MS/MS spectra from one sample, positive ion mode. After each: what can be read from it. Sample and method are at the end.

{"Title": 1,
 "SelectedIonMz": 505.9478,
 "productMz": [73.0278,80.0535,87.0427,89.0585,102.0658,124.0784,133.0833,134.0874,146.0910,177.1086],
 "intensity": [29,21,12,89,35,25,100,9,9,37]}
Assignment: Fragments with one fitting formula: 89.0585 C4H9O2+, 73.0278 C3H5O2+. Retention time: 4.8 min.

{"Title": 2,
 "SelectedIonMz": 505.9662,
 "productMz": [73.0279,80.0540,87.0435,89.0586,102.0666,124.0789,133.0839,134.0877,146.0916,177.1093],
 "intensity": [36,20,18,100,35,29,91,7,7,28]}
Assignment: Fragments with one fitting formula: 146.0916 C5H12N3O2+, 89.0586 C4H9O2+, 87.0435 C4H7O2+, 73.0279 C3H5O2+. Retention time: 4.8 min.

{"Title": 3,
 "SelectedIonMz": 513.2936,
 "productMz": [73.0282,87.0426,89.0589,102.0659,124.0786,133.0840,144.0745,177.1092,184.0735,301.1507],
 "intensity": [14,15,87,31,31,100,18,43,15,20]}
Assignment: Fragments with one fitting formula: 89.0589 C4H9O2+, 73.0282 C3H5O2+. Retention time: 4.8 min.

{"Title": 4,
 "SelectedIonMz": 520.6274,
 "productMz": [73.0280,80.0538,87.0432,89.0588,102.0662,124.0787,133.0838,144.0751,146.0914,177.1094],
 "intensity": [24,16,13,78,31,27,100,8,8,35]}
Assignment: Fragments with one fitting formula: 146.0914 C5H12N3O2+, 89.0588 C4H9O2+, 87.0432 C4H7O2+, 73.0280 C3H5O2+. Retention time: 4.8 min.

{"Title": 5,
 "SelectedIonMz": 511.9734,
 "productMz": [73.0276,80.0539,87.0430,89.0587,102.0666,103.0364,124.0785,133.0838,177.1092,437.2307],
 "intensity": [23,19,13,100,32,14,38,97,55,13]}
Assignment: Fragments with one fitting formula: 89.0587 C4H9O2+, 87.0430 C4H7O2+, 73.0276 C3H5O2+. Retention time: 4.8 min.

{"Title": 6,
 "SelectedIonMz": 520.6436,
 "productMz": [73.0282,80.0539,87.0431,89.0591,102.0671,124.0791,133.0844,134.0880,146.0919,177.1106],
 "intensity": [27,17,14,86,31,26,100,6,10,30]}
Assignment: Fragments with one fitting formula: 89.0591 C4H9O2+, 87.0431 C4H7O2+, 73.0282 C3H5O2+. Retention time: 4.9 min.

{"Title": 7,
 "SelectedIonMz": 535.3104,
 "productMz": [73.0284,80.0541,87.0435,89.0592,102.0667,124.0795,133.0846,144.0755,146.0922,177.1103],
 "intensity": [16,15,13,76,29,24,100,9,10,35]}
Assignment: Fragments with one fitting formula: 144.0755 C5H10N3O2+, 89.0592 C4H9O2+, 87.0435 C4H7O2+, 73.0284 C3H5O2+. Retention time: 4.9 min.

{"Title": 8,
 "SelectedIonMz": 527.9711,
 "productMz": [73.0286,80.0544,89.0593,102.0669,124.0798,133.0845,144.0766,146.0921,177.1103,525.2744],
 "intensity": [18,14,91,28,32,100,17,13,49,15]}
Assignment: Fragments with one fitting formula: 89.0593 C4H9O2+, 73.0286 C3H5O2+. Retention time: 4.9 min.

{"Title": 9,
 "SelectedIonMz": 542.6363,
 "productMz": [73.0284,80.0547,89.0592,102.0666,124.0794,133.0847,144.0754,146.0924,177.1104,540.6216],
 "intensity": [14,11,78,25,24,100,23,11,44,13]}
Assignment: Fragments with one fitting formula: 144.0754 C5H10N3O2+, 89.0592 C4H9O2+, 73.0284 C3H5O2+. Retention time: 4.9 min.

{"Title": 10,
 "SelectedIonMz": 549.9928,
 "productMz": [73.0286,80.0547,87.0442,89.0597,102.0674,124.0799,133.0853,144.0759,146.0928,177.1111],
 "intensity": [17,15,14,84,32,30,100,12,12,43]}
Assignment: Fragments with one fitting formula: 144.0759 C5H10N3O2+, 89.0597 C4H9O2+, 87.0442 C4H7O2+, 73.0286 C3H5O2+. Retention time: 4.9 min.

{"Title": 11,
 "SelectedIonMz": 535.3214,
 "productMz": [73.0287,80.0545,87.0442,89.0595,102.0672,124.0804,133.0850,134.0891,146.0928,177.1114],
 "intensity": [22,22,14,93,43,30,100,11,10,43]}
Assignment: Fragments with one fitting formula: 89.0595 C4H9O2+, 87.0442 C4H7O2+, 73.0287 C3H5O2+. Retention time: 4.9 min.

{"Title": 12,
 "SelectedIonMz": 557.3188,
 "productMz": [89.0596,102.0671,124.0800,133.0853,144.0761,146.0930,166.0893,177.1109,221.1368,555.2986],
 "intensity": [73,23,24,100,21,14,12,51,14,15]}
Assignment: Fragments with one fitting formula: 89.0596 C4H9O2+. Retention time: 4.9 min.

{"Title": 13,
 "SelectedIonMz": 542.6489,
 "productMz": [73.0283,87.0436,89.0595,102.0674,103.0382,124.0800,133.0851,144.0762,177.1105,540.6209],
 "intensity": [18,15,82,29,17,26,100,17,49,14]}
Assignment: Fragments with one fitting formula: 103.0382 C4H7O3+, 89.0595 C4H9O2+, 87.0436 C4H7O2+, 73.0283 C3H5O2+. Retention time: 4.9 min.

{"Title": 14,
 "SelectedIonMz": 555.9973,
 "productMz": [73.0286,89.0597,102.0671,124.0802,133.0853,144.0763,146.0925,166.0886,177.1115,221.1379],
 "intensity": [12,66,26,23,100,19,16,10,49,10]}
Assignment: Fragments with one fitting formula: 89.0597 C4H9O2+, 73.0286 C3H5O2+. Retention time: 4.9 min.

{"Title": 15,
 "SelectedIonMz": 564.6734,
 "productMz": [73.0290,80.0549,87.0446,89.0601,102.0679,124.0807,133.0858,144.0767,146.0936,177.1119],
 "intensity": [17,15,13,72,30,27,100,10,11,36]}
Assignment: Fragments with one fitting formula: 89.0601 C4H9O2+, 87.0446 C4H7O2+, 73.0290 C3H5O2+. Retention time: 4.9 min.

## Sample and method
Source: Homo sapiens
Mass spectrometer: maXis
Preparation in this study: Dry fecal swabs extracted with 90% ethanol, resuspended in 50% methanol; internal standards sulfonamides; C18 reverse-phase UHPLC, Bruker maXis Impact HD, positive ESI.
Material: feces (swab extract)
Method: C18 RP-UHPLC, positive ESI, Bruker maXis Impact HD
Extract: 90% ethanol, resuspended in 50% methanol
Study: feeding study
Tags: human, fecal, swab wash test
